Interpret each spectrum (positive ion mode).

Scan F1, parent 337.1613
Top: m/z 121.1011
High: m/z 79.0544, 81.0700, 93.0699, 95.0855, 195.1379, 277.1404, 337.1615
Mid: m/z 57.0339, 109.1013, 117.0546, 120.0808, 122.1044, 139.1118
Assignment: Losses from the precursor: C2H4O2 to 277.1404. Low-mass fragments fit 139.1118 C9H15O+, 121.1011 C9H13+, 120.0808 C8H10N+, 117.0546 C5H9O3+, 109.1013 C8H13+, 95.0855 C7H11+, 93.0699 C7H9+, 81.0700 C6H9+, 79.0544 C6H7+, 57.0339 C3H5O+. Candidate ion formulas, none certain: C14H29N2O3S2+, score 0.14. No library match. Eluted at 241 s.

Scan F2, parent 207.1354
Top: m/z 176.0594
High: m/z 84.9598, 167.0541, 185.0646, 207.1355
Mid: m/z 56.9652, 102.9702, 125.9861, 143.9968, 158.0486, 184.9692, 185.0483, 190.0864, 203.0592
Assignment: The ion is C11H20NaO2+. This ion alone may not settle the call. Much of the strong signal is not assigned to this ion. Eluted at 247 s.

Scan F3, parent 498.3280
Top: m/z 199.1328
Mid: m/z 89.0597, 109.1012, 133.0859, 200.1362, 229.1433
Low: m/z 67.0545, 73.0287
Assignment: Likely formula C23H44O10 ([M+NH4]+, ion C23H48NO10+). Eluted at 255 s.
Peak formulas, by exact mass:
67.0545 C5H7+
73.0287 C3H5O2+
89.0597 C4H9O2+
109.1012 C8H13+
199.1328 C11H19O3+
229.1433 C12H21O4+

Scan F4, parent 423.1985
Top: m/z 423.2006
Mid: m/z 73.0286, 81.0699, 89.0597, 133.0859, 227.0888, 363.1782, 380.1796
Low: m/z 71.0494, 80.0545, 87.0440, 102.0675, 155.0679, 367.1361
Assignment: Likely formula C20H32O8 ([M+Na]+, ion C20H32NaO8+). Eluted at 244 s.
Peak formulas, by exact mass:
71.0494 C4H7O+
73.0286 C3H5O2+
81.0699 C6H9+
87.0440 C4H7O2+
89.0597 C4H9O2+
155.0679 C6H12NaO3+
227.0888 C9H16NaO5+
363.1782 C18H28NaO6+
367.1361 C16H24NaO8+
380.1796 C18H29NaO7+•
423.2006 C20H32NaO8+ precursor

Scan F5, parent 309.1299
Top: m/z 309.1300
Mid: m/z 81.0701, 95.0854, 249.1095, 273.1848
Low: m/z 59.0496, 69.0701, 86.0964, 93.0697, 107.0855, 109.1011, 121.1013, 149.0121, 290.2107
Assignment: Losses from the precursor: C2H4O2 to 249.1095. Low-mass fragments fit 121.1013 C9H13+, 109.1011 C8H13+, 107.0855 C8H11+, 95.0854 C7H11+, 93.0697 C7H9+, 86.0964 C5H12N+, 81.0701 C6H9+, 69.0701 C5H9+, 59.0496 C3H7O+. Often a marker: 86.0964 (leucine or isoleucine immonium); isomers are possible. No formula scored well. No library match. Eluted at 259 s.

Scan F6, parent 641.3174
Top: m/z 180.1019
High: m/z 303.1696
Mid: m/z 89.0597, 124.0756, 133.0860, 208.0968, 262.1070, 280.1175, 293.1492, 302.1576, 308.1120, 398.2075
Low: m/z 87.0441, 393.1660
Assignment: Tentative composition C33H45N4O9+. This ion alone may not settle the call. Eluted at 259 s.
Peak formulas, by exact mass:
87.0441 C4H7O2+
124.0756 C7H10NO+
180.1019 C10H14NO2+
208.0968 C11H14NO3+
262.1070 C14H16NO4+
280.1175 C14H18NO5+
293.1492 C15H21N2O4+
303.1696 C17H23N2O3+
308.1120 C15H18NO6+
393.1660 C19H25N2O7+
398.2075 C22H28N3O4+

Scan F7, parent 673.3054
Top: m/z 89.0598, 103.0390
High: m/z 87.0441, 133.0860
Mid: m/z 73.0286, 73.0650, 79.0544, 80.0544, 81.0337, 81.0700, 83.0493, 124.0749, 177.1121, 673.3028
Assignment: Candidate ion formulas, none certain: C32H49O15+, score 0.74. Top candidate: [M+H]+ of C32H48O15. Under C32H49O15+: fragments: 177.1121 C8H17O4+, 103.0390 C4H7O3+, 89.0598 C4H9O2+, 87.0441 C4H7O2+, 83.0493 C5H7O+, 81.0700 C6H9+, 81.0337 C5H5O+, 79.0544 C6H7+, 73.0650 C4H9O+, 73.0286 C3H5O2+. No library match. Eluted at 231 s.

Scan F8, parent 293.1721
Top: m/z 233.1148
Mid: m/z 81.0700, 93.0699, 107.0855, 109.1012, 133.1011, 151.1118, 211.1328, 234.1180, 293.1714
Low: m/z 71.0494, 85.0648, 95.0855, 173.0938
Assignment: Likely formula C15H26O4 ([M+Na]+, ion C15H26NaO4+). Eluted at 261 s.
Peak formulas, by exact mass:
71.0494 C4H7O+
81.0700 C6H9+
85.0648 C5H9O+
93.0699 C7H9+
95.0855 C7H11+
107.0855 C8H11+
109.1012 C8H13+
151.1118 C10H15O+
173.0938 C10H14NaO+
211.1328 C12H19O3+
233.1148 C12H18NaO3+
293.1714 C15H26NaO4+ precursor

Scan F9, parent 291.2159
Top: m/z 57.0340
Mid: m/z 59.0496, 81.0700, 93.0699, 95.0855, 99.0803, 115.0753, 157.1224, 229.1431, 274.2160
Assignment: Likely formula C15H30O5 ([M+H]+, ion C15H31O5+). Eluted at 256 s.
Chance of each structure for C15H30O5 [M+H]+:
C=CCOCC(C)OCC(C)OCC(C)OCC(C)O, p=38%
2-[2-[2-(2-prop-2-enoxypropoxy)propoxy]propoxy]propan-1-ol, C=CCOC(C)COC(C)COC(C)COC(C)CO, p=23%
C=CCOCC(CC)(CO)COCC(CC)(CO)CO, p=3%
other, p=36%
Peak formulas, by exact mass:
57.0340 C3H5O+
59.0496 C3H7O+
81.0700 C6H9+
93.0699 C7H9+
95.0855 C7H11+
99.0803 C6H11O+
115.0753 C6H11O2+
157.1224 C9H17O2+
229.1431 C12H21O4+

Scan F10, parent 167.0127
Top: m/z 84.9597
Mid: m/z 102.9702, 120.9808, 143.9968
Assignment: Likely inorganic or metal-containing ion. Eluted at 256 s.

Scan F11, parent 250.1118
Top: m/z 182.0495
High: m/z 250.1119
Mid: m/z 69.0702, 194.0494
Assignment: [M+H]+ of C11H15N5S; best candidate, uncertain: N-(3-methylbut-2-enyl)-2-methylsulfanyl-7H-purin-6-amine, CSc1nc(NCC=C(C)C)c2[nH]cnc2n1. Eluted at 258 s.
Chance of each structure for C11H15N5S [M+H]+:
N-(3-methylbut-2-enyl)-2-methylsulfanyl-7H-purin-6-amine, CSc1nc(NCC=C(C)C)c2[nH]cnc2n1, p=62%
other, p=38%
Peak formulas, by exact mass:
69.0702 C5H9+
182.0495 C6H8N5S+
194.0494 C7H8N5S+
250.1119 C11H16N5S+ precursor

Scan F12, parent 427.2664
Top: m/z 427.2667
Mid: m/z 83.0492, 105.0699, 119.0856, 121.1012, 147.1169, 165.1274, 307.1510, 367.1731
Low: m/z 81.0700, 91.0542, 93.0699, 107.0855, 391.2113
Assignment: Low-mass fragments fit 165.1274 C11H17O+, 147.1169 C11H15+, 121.1012 C9H13+, 119.0856 C9H11+, 107.0855 C8H11+, 105.0699 C8H9+, 93.0699 C7H9+, 91.0542 C7H7+, 83.0492 C5H7O+, 81.0700 C6H9+. Often a marker: 91.0542 (benzyl or tropylium); isomers are possible. No formula scored well. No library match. Eluted at 260 s.

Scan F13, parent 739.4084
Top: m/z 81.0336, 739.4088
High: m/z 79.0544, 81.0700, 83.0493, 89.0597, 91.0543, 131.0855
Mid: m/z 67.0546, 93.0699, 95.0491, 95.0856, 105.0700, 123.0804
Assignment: Likely formula C33H64O16 ([M+Na]+, ion C33H64NaO16+). This ion alone may not settle the call. Eluted at 253 s.
Peak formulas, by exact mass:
67.0546 C5H7+
79.0544 C6H7+
81.0336 C5H5O+
81.0700 C6H9+
83.0493 C5H7O+
89.0597 C4H9O2+
91.0543 C7H7+
93.0699 C7H9+
95.0491 C6H7O+
95.0856 C7H11+
105.0700 C8H9+
123.0804 C8H11O+
131.0855 C10H11+
739.4088 C33H64NaO16+ precursor

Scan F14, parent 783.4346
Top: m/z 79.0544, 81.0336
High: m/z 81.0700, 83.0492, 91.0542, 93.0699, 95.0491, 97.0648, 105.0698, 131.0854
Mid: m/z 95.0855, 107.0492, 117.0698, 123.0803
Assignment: Likely formula C35H68O17 ([M+Na]+, ion C35H68NaO17+). This ion alone may not settle the call. Eluted at 256 s.
Peak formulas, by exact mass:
79.0544 C6H7+
81.0336 C5H5O+
81.0700 C6H9+
83.0492 C5H7O+
91.0542 C7H7+
93.0699 C7H9+
95.0491 C6H7O+
95.0855 C7H11+
97.0648 C6H9O+
105.0698 C8H9+
107.0492 C7H7O+
117.0698 C9H9+
123.0803 C8H11O+
131.0854 C10H11+

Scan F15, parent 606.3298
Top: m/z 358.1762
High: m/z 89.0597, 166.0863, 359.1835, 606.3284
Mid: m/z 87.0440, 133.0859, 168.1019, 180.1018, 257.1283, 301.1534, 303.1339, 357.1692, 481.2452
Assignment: Low-mass fragments fit 89.0597 C4H9O2+, 87.0440 C4H7O2+. Often a marker: 89.0597 (polyethylene glycol unit); isomers are possible. No formula scored well. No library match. Eluted at 255 s.

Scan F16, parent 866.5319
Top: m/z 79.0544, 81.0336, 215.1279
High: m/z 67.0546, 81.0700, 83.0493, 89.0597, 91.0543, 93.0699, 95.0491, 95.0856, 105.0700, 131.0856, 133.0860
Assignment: Likely formula C39H76O19 ([M+NH4]+, ion C39H80NO19+). A better scan would help confirm this. Eluted at 260 s.
Chance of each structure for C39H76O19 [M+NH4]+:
O=C(O)CCCCCCCC(=O)OCCOCCOCCOCCOCCOCCOCCOCCOCCOCCOCCOCCOCCOCCOCCO (in silico), p=17%
other, p=83%
Peak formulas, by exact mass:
67.0546 C5H7+
79.0544 C6H7+
81.0336 C5H5O+
81.0700 C6H9+
83.0493 C5H7O+
89.0597 C4H9O2+
91.0543 C7H7+
93.0699 C7H9+
95.0491 C6H7O+
95.0856 C7H11+
105.0700 C8H9+
131.0856 C10H11+
215.1279 C11H19O4+

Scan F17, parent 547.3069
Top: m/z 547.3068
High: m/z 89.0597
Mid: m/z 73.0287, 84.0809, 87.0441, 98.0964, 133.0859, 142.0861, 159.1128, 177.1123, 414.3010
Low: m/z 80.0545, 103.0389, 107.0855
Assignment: Low-mass fragments fit 159.1128 C7H15N2O2+, 107.0855 C8H11+, 103.0389 C4H7O3+, 98.0964 C6H12N+, 89.0597 C4H9O2+, 87.0441 C4H7O2+, 84.0809 C5H10N+, 73.0287 C3H5O2+. Often a marker: 89.0597 (polyethylene glycol unit), 84.0809 (lysine or pipecolate immonium); isomers are possible. No formula scored well. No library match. Eluted at 258 s.

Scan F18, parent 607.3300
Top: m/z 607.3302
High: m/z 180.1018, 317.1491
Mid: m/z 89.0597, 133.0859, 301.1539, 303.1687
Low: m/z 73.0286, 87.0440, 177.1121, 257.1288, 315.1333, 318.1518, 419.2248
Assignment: Tentative composition C29H51O13+. A better scan would help confirm this. Eluted at 246 s.

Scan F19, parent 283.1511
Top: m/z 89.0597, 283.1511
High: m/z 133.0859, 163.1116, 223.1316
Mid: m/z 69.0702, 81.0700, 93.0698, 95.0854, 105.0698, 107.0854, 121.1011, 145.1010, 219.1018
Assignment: Tentative composition C13H24NaO5+. A better scan would help confirm this. Eluted at 257 s.
Peak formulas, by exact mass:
69.0702 C5H9+
81.0700 C6H9+
89.0597 C4H9O2+
93.0698 C7H9+
95.0854 C7H11+
105.0698 C8H9+
107.0854 C8H11+
121.1011 C9H13+
145.1010 C11H13+
163.1116 C11H15O+
223.1316 C11H20NaO3+
283.1511 C13H24NaO5+ precursor

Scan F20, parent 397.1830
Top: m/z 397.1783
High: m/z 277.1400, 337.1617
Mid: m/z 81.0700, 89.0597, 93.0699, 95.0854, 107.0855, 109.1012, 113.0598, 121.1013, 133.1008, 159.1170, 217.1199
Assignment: Losses from the precursor: C2H4O2 to 337.1617, C6H12O6 to 217.1199. Low-mass fragments fit 159.1170 C12H15+, 121.1013 C9H13+, 113.0598 C6H9O2+, 109.1012 C8H13+, 107.0855 C8H11+, 95.0854 C7H11+, 93.0699 C7H9+, 89.0597 C4H9O2+, 81.0700 C6H9+. Often a marker: 89.0597 (polyethylene glycol unit); isomers are possible. No formula scored well. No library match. Eluted at 257 s.

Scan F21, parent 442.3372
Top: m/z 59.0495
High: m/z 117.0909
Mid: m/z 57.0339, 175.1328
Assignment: [M+NH4]+ of C21H44O8, probably PPG (7), CC(O)COC(C)COC(C)COC(C)COC(C)COC(C)COC(C)CO. Class: Organooxygen compounds. Eluted at 251 s.
Chance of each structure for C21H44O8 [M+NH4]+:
PPG (7), CC(O)COC(C)COC(C)COC(C)COC(C)COC(C)COC(C)CO, p=86%
CC(O)COCC(C)OCC(C)OCC(C)OCC(C)OCC(C)OCC(C)O, p=3%
other, p=11%
Peak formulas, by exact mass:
57.0339 C3H5O+
59.0495 C3H7O+
117.0909 C6H13O2+
175.1328 C9H19O3+

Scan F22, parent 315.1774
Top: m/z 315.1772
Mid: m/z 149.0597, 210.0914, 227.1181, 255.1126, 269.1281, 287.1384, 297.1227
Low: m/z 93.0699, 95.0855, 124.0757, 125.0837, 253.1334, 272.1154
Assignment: Probably not a sample metabolite as such: calcium adduct ion, CaC14H31N2OS+. Eluted at 251 s.

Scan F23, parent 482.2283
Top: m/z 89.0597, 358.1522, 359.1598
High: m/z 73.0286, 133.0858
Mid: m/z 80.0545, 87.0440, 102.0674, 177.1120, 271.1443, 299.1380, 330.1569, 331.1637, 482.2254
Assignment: Low-mass fragments fit 89.0597 C4H9O2+, 87.0440 C4H7O2+, 73.0286 C3H5O2+. Often a marker: 89.0597 (polyethylene glycol unit); isomers are possible. Candidate ion formulas, none certain: C26H32N3O6+, score 0.30. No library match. Eluted at 249 s.

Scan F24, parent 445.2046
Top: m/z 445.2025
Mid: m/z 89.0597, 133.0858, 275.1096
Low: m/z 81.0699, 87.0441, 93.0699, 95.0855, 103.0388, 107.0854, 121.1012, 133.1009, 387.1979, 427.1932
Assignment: Losses from the precursor: H2O to 427.1932. Low-mass fragments fit 121.1012 C9H13+, 107.0854 C8H11+, 103.0388 C4H7O3+, 95.0855 C7H11+, 93.0699 C7H9+, 89.0597 C4H9O2+, 87.0441 C4H7O2+, 81.0699 C6H9+. Often a marker: 89.0597 (polyethylene glycol unit); isomers are possible. No formula scored well. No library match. Eluted at 234 s.

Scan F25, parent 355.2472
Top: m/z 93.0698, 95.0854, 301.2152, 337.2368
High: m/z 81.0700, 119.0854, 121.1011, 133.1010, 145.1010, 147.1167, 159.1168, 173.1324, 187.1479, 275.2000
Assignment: Tentatively CC1CCC2(CO)C(C(=O)O)=CCCC2C1(C)CCC(CO)CCO or a related isomer (C20H34O5, [M+H]+). Eluted at 245 s.
Chance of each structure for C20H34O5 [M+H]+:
CC1CCC2(CO)C(C(=O)O)=CCCC2C1(C)CCC(CO)CCO, p=15%
other, p=85%
Peak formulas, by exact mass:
81.0700 C6H9+
93.0698 C7H9+
95.0854 C7H11+
119.0854 C9H11+
121.1011 C9H13+
145.1010 C11H13+
147.1167 C11H15+
159.1168 C12H15+
173.1324 C13H17+
187.1479 C14H19+
275.2000 C18H27O2+
301.2152 C20H29O2+
337.2368 C20H33O4+

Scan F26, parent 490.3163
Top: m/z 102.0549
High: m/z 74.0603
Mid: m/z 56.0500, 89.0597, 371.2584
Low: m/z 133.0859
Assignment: Tentative composition C28H44NO6+. Eluted at 247 s.
Peak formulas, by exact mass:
56.0500 C3H6N+
74.0603 C3H8NO+
102.0549 C4H8NO2+
371.2584 C24H35O3+

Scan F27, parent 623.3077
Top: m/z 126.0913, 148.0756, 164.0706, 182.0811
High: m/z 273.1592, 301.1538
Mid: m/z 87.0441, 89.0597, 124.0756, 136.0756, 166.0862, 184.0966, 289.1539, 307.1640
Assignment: Tentative composition C33H43N4O8+. A better scan would help confirm this. Eluted at 243 s.
Peak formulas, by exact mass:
87.0441 C4H7O2+
124.0756 C7H10NO+
126.0913 C7H12NO+
136.0756 C8H10NO+
148.0756 C9H10NO+
164.0706 C9H10NO2+
166.0862 C9H12NO2+
182.0811 C9H12NO3+
184.0966 C9H14NO3+
273.1592 C16H21N2O2+
289.1539 C16H21N2O3+
301.1538 C17H21N2O3+
307.1640 C16H23N2O4+

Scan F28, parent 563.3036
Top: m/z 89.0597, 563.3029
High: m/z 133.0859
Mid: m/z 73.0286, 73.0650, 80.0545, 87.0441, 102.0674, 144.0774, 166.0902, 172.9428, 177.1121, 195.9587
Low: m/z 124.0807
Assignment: Likely formula C25H48O12 ([M+Na]+, ion C25H48NaO12+). This ion alone may not settle the call. Eluted at 242 s.
Peak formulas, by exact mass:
73.0286 C3H5O2+
73.0650 C4H9O+
87.0441 C4H7O2+
89.0597 C4H9O2+
177.1121 C8H17O4+
563.3029 C25H48NaO12+ precursor

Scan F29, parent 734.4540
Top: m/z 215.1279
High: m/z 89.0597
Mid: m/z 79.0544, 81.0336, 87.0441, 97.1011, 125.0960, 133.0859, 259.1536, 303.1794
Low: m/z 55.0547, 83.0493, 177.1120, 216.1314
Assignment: Likely formula C33H64O16 ([M+NH4]+, ion C33H68NO16+). A better scan would help confirm this. Eluted at 254 s.
Peak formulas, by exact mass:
55.0547 C4H7+
79.0544 C6H7+
81.0336 C5H5O+
83.0493 C5H7O+
87.0441 C4H7O2+
89.0597 C4H9O2+
97.1011 C7H13+
125.0960 C8H13O+
177.1120 C8H17O4+
215.1279 C11H19O4+
259.1536 C13H23O5+
303.1794 C15H27O6+

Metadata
Sample origin: Homo sapiens
Mass spectrometer: Q Exactive
Study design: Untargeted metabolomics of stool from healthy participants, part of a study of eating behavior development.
Extract: ethanol-water (9:1)
Clinical group: healthy
Method: C18 RP-UHPLC, Q Exactive, positive mode
Material: stool
Dataset: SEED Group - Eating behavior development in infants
